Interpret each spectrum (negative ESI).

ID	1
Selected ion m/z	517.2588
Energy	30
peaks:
[159.0851,0.038]
[281.2485,1.000] "C18H33O2-"
[449.2732,0.046]
//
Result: C23H43NaO9P-; most likely C22H43O7P as [M-H+HCOONa]-. No structure assigned. Likely class: Glycerophospholipids. This ion alone may not settle the call. (p = 0.88). It comes off at 8.5 min.

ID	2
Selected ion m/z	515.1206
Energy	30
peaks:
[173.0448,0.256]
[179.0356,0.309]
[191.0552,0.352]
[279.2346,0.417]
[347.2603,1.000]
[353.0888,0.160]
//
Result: Composition C25H23O12-; not identified further. Much of the strong signal is not assigned to this ion. It comes off at 9.0 min.

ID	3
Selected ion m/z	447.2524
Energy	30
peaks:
[167.0137,0.040]
[185.0219,0.045] "C4H10O6P-"
[279.2336,1.000] "C18H31O2-"
//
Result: Tentatively CCCCCC=CCC=CCCCCCCCC(=O)OCC(O)COP(=O)(O)OC or a related isomer (C22H41O7P, [M-H]-). Likely class: Glycerophospholipids. (p = 0.56). It comes off at 8.6 min.
Structure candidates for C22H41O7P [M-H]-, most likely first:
CCCCCC=CCC=CCCCCCCCC(=O)OCC(O)COP(=O)(O)OC (0.56)
CCCCCC=CCC=CCCCCCCCC(=O)OC(CO)COP(=O)(O)OC (in silico) (0.06)
none of these (0.38)

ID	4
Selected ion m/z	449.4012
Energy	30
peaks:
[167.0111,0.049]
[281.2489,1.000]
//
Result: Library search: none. Candidate ion formulas, none certain: C29H53O3- (59% of fragment height). Top candidate: [M-H]- of C29H54O3. The spectrum may be mixed. It comes off at 8.8 min.

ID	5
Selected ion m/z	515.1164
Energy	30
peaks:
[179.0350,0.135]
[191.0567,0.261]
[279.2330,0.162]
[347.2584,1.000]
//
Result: Composition C25H23O12-; not identified further. Much of the strong signal is not assigned to this ion. The spectrum may be mixed. It comes off at 8.9 min.

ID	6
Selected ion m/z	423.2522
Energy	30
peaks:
[167.0116,0.044] "C4H8O5P-"
[255.2328,1.000] "C16H31O2-"
//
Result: Tentatively CCCCCCCCCCCCCCCC(=O)OCC(O)COP(=O)(O)OC or a related isomer (C20H41O7P, [M-H]-). Likely class: Glycerophospholipids. (p = 0.55). It comes off at 8.5 min.
Structure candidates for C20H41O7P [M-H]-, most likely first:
CCCCCCCCCCCCCCCC(=O)OCC(O)COP(=O)(O)OC (0.55)
CCCCCCCCCCCCCCCC(=O)OC(CO)COP(=O)(O)OC (in silico) (0.04)
(2-methoxy-3-phosphonooxypropyl) hexadecanoate, CCCCCCCCCCCCCCCC(=O)OCC(COP(=O)(O)O)OC (0.04)
none of these (0.37)

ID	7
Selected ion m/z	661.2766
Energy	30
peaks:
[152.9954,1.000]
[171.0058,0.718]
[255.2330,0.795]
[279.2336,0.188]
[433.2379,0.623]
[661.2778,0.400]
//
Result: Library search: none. Candidate ion formulas, none certain: C34H46O11P- (100% of fragment height). It comes off at 8.7 min.

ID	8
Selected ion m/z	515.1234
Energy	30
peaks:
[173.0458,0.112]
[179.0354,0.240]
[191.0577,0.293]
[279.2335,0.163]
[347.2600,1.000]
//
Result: Composition C25H23O12-; not identified further. Much of the strong signal is not assigned to this ion. It comes off at 9.0 min.

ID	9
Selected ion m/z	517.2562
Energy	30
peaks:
[167.0116,0.045]
[281.2482,1.000] "C18H33O2-"
[281.3462,0.032]
[449.2719,0.069]
//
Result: C23H43NaO9P-; most likely C22H43O7P as [M-H+HCOONa]-. No structure assigned. This ion alone may not settle the call. (p = 0.84). It comes off at 8.8 min.

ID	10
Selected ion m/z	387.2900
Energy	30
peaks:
[117.0339,0.218] "C8H5O-"
[118.0414,0.365] "C8H6O-•"
[119.0497,0.283] "C8H7O-"
[145.0294,0.818] "C9H5O2-"
[147.0448,0.162] "C9H7O2-"
[387.2920,1.000] "C25H39O3- precursor"
//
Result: Likely Hexadecyl 3-(4-hydroxyphenyl)prop-2-enoate, CCCCCCCCCCCCCCCCOC(=O)C=Cc1ccc(O)cc1 or a close isomer (C25H40O3, [M-H]-). Likely class: Cinnamic acids and derivatives. (p = 0.73). It comes off at 9.1 min.
Structure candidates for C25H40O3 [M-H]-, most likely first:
Hexadecyl 3-(4-hydroxyphenyl)prop-2-enoate, CCCCCCCCCCCCCCCCOC(=O)C=Cc1ccc(O)cc1 (0.73)
octyl 3-(4-octoxyphenyl)prop-2-enoate, CCCCCCCCOC(=O)C=Cc1ccc(OCCCCCCCC)cc1 (0.03)
none of these (0.24)

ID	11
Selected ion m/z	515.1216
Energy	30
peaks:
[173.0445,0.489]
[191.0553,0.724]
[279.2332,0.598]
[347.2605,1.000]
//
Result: Composition C25H23O12-; not identified further. Much of the strong signal is not assigned to this ion. It comes off at 8.7 min.

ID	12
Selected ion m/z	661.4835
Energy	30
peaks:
[152.9947,0.648] "C3H6O5P-"
[171.0062,0.575] "C3H8O6P-"
[255.2332,1.000] "C16H31O2-"
[433.2390,0.256]
//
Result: C36H70O8P-; most likely C36H71O8P as [M-H]-. No structure assigned. Likely class: Glycerophospholipids. (p = 0.86) The spectrum may be mixed. It comes off at 9.1 min.

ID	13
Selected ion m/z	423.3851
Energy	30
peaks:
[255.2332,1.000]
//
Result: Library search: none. Candidate ion formulas, none certain: C27H51O3- (67% of fragment height). Top candidate: [M-H]- of C27H52O3. The spectrum may be mixed. It comes off at 8.4 min.

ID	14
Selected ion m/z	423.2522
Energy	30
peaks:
[167.0106,0.079] "C4H8O5P-"
[255.2332,1.000] "C16H31O2-"
//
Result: Tentatively CCCCCCCCCCCCCCCC(=O)OCC(O)COP(=O)(O)OC or a related isomer (C20H41O7P, [M-H]-). Likely class: Glycerophospholipids. (p = 0.55). It comes off at 8.7 min.
Structure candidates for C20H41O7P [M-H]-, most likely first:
CCCCCCCCCCCCCCCC(=O)OCC(O)COP(=O)(O)OC (0.55)
CCCCCCCCCCCCCCCC(=O)OC(CO)COP(=O)(O)OC (in silico) (0.04)
(2-methoxy-3-phosphonooxypropyl) hexadecanoate, CCCCCCCCCCCCCCCC(=O)OCC(COP(=O)(O)O)OC (0.04)
none of these (0.37)

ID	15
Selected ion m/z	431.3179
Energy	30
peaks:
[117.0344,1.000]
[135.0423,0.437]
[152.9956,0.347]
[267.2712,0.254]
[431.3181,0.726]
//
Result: Composition C27H43O4-; not identified further. This scan alone may not settle the call. It comes off at 9.0 min.

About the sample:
Species: Ipomoea batatas
Mass spectrometer: Shimadzu LCMS-9030
Preparation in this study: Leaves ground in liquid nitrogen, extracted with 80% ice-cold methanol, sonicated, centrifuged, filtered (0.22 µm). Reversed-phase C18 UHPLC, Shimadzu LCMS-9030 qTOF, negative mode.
Material: leaves
Extract: 80% methanol
Method: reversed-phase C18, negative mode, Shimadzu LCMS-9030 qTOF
Strain: Jane
Title: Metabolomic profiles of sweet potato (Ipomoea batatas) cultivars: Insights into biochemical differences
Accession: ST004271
